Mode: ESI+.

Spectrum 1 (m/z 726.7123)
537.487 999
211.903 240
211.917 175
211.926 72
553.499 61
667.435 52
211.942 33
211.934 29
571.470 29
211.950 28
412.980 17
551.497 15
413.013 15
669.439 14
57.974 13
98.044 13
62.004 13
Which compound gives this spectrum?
Tentative composition C49H92NO2+. Elutes at 705 s.

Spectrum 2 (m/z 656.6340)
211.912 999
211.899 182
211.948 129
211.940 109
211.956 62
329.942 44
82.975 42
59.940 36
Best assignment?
Likely inorganic or metal-containing ion. Estimated probability 0.80. Elutes at 714 s.

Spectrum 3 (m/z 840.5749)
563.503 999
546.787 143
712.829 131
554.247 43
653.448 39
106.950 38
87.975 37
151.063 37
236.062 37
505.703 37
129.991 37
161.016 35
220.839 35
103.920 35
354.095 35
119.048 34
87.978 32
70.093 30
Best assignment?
Tentative composition C46H83NO10P+. Elutes at 714 s.

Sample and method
Source: Saccharomyces cerevisiae
MS platform: Q Exactive
Method: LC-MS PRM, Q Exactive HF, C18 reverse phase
Material: yeast lipid extract spiked with target lipid standards
Project: MetaboLights MTBLS1376 - GNPS LipidCreator workbench to probe the lipidomic landscape - Targeted lipidomics analysis of S. cerevisiae to determine true and false identification
